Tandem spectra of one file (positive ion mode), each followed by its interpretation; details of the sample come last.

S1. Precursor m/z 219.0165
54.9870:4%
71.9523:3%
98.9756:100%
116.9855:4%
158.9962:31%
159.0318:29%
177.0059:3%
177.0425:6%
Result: Probably not a sample metabolite as such: calcium adduct ion, CaC4H9N3O5+. RT = 11.6 min

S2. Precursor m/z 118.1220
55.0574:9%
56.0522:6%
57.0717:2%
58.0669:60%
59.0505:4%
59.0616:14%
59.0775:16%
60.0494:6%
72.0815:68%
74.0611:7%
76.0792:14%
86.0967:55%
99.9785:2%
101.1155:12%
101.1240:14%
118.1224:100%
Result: Losses from the precursor: CH4O to 86.0967, C2H6O to 72.0815. Ion formula probably C6H16NO+. This scan alone may not settle the call. RT = 11.8 min

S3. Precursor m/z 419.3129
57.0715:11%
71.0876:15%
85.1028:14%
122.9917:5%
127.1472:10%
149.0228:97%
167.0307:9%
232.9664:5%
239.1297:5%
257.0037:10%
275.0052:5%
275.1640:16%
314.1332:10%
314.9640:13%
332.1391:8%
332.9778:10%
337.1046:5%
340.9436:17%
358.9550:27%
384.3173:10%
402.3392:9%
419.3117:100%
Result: Fragments with one fitting formula: 127.1472 C9H19+. No confident formula. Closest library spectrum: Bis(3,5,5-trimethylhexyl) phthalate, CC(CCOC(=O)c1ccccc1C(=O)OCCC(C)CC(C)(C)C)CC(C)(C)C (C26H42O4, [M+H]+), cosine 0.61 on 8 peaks; too weak to name it. RT = 13.7 min

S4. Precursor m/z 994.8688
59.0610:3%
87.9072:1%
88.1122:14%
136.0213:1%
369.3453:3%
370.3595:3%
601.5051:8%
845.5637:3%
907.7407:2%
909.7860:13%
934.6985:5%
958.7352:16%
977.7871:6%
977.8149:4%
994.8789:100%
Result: Fragments with one fitting formula: 88.1122 C5H14N+, 59.0610 C2H7N2+. No confident formula. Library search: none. RT = 10.6 min

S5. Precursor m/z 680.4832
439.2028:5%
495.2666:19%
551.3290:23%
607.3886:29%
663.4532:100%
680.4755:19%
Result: Fragments: 663.4532 C42H64O4P+, 607.3886 C38H56O4P+, 551.3290 C34H48O4P+, 495.2666 C30H40O4P+, 439.2028 C26H32O4P+. [M+NH4]+ of C42H63O4P, probably Tris(2,4-di-tert-butylphenyl)phosphate, CC(C)(C)c1ccc(OP(=O)(Oc2ccc(C(C)(C)C)cc2C(C)(C)C)Oc2ccc(C(C)(C)C)cc2C(C)(C)C)c(C(C)(C)C)c1. RT = 12.7 min.
Ranked candidates for C42H63O4P [M+NH4]+: Tris(2,4-di-tert-butylphenyl)phosphate, CC(C)(C)c1ccc(OP(=O)(Oc2ccc(C(C)(C)C)cc2C(C)(C)C)Oc2ccc(C(C)(C)C)cc2C(C)(C)C)c(C(C)(C)C)c1, p=73%; none of these, p=27%

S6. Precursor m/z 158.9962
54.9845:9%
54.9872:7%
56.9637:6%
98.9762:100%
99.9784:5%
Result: Likely inorganic or metal-containing ion. RT = 11.2 min

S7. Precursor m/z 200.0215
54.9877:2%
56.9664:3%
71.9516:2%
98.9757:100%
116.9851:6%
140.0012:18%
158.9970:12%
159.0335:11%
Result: Probably not a sample metabolite as such: calcium adduct ion, CaC6H10NO4+. RT = 11.2 min

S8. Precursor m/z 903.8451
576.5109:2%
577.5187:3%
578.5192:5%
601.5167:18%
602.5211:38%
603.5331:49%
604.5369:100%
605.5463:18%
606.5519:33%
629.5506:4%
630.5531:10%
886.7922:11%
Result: Ion formula probably C57H111N2O5+. Another ion of the same compound would help confirm this. RT = 10.8 min

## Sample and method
Organism or sample type: Homo sapiens
Material: plasma
Clinical group: Coats disease
Dataset: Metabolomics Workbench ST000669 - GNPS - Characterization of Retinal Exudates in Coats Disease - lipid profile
